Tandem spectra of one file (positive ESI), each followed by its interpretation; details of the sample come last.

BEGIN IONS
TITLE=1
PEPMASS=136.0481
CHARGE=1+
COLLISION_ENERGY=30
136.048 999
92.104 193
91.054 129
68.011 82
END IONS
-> Ion formula probably C4H7N3NaO+. Another ion of the same compound would help confirm this. Retention 18 s.

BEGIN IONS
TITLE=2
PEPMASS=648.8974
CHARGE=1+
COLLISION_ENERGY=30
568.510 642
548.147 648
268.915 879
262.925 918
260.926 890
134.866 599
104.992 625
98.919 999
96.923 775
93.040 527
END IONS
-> Likely inorganic or metal-containing ion. Retention 21 s.

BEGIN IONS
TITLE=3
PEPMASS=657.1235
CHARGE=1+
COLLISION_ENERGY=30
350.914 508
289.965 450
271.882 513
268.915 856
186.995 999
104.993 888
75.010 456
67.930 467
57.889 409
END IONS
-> Likely inorganic or metal-containing ion. The spectrum may be mixed. Retention 22 s.

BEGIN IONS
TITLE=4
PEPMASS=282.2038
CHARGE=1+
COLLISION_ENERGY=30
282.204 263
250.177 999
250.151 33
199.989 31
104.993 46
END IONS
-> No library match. No formula scored well. Losses from the precursor: CH4O to 250.177. Retention 25 s.

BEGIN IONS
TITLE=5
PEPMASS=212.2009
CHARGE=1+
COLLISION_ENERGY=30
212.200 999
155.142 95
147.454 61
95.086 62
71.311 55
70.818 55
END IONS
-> Ion formula probably C13H26NO+. Another ion of the same compound would help confirm this. Retention 29 s.

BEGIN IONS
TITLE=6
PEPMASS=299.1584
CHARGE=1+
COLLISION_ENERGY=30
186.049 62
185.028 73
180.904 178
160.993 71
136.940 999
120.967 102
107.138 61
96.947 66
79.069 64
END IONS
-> Ion formula probably C12H24N2NaO5+. Another ion of the same compound would help confirm this. Some main peaks are unassigned, so the spectrum may be mixed. The spectrum may be mixed. Retention 29 s.

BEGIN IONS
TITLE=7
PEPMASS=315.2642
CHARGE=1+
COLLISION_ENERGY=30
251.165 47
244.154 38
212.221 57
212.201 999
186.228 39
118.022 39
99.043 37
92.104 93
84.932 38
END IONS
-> Ion formula probably C17H35N2O3+. Retention 30 s.
Chance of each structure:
  carboxymethyl-[3-(decanoylamino)propyl]-dimethylazanium, CCCCCCCCCC(=O)NCCC[N+](C)(C)CC(=O)O as [M]+ (12%)
  2-[3-(decanoylamino)propyl-dimethylazaniumyl]acetate, CCCCCCCCCC(=O)NCCC[N+](C)(C)CC(=O)[O-] as [M+H]+ (4%)
  none of these (84%)

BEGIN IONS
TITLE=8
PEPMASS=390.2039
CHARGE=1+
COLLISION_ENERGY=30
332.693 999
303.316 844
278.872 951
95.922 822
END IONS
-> Ion formula C20H33KNO4+; adduct and structure open. Another ion of the same compound would help confirm this. Some main peaks are unassigned, so the spectrum may be mixed. Retention 31 s.

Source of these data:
Organism or sample type: Homo sapiens
Acquired on: Thermo Q Exactive Orbitrap
Material: cultured CD34+-derived reticulocytes
Extract: MeOH:MeCN:H2O (5:3:2)
Method: lipidomics, positive mode
Dataset: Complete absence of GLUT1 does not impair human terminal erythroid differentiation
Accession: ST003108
